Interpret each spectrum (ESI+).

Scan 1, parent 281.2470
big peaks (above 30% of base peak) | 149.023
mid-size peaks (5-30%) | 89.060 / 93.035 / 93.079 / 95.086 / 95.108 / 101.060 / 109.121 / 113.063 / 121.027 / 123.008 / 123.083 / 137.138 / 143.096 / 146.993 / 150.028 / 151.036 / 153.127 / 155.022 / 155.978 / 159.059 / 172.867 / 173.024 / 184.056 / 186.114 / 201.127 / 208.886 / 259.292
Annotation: Tentative composition C18H33O2+. This scan alone may not settle the call. Some main peaks are unassigned, so the spectrum may be mixed. It comes off at 7.5 min.

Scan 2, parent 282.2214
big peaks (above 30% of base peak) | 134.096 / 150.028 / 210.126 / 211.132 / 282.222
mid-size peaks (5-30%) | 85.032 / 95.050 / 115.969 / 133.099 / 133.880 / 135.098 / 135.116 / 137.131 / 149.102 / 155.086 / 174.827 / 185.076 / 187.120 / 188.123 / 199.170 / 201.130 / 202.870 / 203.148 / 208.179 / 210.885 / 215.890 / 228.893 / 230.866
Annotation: Tentative composition C20H28N+. This scan alone may not settle the call. Some main peaks are unassigned, so the spectrum may be mixed. It comes off at 8.6 min.

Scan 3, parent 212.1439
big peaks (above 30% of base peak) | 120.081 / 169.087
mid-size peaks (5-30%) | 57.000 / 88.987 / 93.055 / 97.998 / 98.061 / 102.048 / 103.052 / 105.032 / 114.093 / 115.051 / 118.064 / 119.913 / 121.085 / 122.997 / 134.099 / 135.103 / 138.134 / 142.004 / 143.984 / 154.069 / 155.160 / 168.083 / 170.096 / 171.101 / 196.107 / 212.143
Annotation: C15H18N+; most likely C15H17N as [M+H]+. No structure assigned. (p = 0.82). It comes off at 7.2 min.
Peak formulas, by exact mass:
- 212.143 precursor
- 170.096 C12H12N+ (loss of C3H6)
- 168.083 C12H10N+ (loss of C3H8)
- 120.081 C8H10N+ (loss of C7H8)
- 118.064 C8H8N+ (loss of C7H10)
Possible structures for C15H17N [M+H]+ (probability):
- N-phenyl-4-propan-2-ylaniline, CC(C)c1ccc(Nc2ccccc2)cc1 (15%)
- N-phenyl-3-propan-2-ylaniline, CC(C)c1cccc(Nc2ccccc2)c1 (5%)
- none of these (80%)

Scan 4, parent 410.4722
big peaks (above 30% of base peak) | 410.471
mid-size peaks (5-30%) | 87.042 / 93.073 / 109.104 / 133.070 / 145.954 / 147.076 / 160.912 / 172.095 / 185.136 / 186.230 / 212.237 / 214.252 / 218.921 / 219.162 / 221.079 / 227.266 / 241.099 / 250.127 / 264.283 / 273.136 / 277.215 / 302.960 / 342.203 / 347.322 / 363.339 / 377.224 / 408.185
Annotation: Tentative composition C28H60N+. Some main peaks are unassigned, so the spectrum may be mixed. It comes off at 9.2 min.

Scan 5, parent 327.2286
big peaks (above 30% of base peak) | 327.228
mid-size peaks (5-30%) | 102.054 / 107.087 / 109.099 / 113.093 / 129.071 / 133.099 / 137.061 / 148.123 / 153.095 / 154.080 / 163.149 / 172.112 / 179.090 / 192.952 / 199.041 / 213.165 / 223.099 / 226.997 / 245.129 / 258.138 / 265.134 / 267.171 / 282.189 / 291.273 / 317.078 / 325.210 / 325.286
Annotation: Ion formula C20H32NaO2+; adduct and structure open. Another ion of the same compound would help confirm this. It comes off at 7.3 min.

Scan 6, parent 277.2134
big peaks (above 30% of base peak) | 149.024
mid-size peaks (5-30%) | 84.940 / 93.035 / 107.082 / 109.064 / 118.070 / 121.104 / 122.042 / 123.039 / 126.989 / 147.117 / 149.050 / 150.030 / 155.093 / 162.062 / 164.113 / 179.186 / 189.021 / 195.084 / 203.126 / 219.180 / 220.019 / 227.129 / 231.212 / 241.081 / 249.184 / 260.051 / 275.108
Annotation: Tentative composition C18H29O2+. This scan alone may not settle the call. Some main peaks are unassigned, so the spectrum may be mixed. It comes off at 7.8 min.

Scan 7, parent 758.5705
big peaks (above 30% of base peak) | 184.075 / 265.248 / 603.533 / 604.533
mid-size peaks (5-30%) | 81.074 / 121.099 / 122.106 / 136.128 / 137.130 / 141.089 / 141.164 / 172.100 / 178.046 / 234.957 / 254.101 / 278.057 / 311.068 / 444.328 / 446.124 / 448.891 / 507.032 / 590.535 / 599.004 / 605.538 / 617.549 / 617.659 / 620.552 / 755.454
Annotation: Tentative composition C42H81NO8P+. It comes off at 8.3 min.

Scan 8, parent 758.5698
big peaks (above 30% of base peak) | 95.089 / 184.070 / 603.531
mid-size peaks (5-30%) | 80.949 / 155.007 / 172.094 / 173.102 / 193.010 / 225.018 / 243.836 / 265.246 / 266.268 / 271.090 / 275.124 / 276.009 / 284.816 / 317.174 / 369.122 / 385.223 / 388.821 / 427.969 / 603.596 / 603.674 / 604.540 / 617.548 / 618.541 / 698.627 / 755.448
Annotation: Tentative composition C42H81NO8P+. It comes off at 7.9 min.

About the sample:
Instrument: maXis
Run type: blank
Dataset: Cave Bacteria Metabolic Profiling
